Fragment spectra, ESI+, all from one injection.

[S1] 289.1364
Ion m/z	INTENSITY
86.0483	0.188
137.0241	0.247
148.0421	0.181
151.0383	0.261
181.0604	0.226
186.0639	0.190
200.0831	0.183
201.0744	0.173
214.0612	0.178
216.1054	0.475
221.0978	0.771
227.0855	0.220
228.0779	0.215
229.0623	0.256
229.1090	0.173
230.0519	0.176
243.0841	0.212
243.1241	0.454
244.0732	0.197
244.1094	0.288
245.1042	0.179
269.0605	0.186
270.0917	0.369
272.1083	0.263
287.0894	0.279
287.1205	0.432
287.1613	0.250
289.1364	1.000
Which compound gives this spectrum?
Precursor loses NH3 to 272.1083. Formula candidates: C16H18FN2O2+ 0.12. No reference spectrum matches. Retention time: 3.4 min.

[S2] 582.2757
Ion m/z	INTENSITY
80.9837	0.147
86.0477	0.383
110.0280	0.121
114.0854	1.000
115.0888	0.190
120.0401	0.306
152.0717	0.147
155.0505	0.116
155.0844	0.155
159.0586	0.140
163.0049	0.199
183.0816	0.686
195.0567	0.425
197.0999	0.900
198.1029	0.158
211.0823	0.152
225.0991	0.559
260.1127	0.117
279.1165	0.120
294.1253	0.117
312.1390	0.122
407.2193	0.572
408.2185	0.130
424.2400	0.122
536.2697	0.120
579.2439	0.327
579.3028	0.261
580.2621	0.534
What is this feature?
Precursor loses CH2O2 to 536.2697. By mass alone: 152.0717 C8H10NO2+. Formula: undetermined. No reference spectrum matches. Retention time: 3.3 min.

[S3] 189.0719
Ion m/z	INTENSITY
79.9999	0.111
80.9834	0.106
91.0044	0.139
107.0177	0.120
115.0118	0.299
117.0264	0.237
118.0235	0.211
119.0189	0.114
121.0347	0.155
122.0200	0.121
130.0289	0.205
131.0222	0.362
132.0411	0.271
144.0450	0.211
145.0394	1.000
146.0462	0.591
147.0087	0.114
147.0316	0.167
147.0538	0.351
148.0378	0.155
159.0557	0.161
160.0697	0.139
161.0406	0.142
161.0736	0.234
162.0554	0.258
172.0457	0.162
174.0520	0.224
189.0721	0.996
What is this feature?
Precursor loses NH3 to 172.0457, C2H4 to 161.0406. Formula: undetermined. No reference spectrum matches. Retention time: 3.7 min.

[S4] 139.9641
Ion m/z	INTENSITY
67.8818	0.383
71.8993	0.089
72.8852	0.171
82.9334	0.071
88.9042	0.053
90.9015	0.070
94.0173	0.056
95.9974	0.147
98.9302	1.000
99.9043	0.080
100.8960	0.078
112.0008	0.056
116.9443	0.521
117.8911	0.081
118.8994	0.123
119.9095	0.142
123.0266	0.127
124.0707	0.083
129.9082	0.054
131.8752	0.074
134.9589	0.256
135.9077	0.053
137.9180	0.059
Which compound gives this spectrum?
Reads as inorganic or metal-containing ion. Confidence 0.80. Retention time: 9.8 min.

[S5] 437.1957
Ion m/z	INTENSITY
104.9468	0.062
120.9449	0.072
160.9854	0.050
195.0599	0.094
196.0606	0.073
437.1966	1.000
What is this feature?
Tentative composition C24H30NaO6+. A better scan would help confirm this. Retention time: 5.4 min.

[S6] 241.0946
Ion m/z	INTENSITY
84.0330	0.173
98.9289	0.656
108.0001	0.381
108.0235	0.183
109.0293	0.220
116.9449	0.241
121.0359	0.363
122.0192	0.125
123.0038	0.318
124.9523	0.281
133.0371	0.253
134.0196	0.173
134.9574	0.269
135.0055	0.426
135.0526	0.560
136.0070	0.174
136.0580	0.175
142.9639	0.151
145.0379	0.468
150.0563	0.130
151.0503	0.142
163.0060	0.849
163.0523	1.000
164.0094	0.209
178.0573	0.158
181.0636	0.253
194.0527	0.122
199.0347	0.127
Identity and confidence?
By mass alone: 109.0293 C6H5O2+. Formula: undetermined. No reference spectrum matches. Retention time: 1.7 min.

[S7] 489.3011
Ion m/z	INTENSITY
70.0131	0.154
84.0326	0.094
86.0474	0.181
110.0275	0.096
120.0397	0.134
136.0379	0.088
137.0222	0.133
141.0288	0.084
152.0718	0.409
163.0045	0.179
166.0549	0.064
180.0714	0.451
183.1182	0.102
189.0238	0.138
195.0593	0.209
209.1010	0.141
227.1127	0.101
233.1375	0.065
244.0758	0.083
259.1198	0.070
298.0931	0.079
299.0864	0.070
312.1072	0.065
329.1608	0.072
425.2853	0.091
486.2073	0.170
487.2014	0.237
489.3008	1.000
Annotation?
Precursor loses CH2O2 + H2O to 425.2853. By mass alone: 141.0288 C5H5N2O3+. Formula: undetermined. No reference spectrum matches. Retention time: 3.1 min.

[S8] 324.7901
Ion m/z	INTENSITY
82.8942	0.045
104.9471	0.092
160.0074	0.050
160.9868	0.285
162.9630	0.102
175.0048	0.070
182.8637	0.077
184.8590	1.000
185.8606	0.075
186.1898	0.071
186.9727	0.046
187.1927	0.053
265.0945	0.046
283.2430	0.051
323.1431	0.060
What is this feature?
Reads as inorganic or metal-containing ion. Confidence 0.80. Retention time: 7.0 min.

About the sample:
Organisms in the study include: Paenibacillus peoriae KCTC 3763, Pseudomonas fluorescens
Mass spectrometer: impact HD
Sample metadata: extract: 50% methanol in water; time: day 7; material: ground coffee culture extract
Study: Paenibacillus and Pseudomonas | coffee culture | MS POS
Keywords: Coffee, Microbial culture
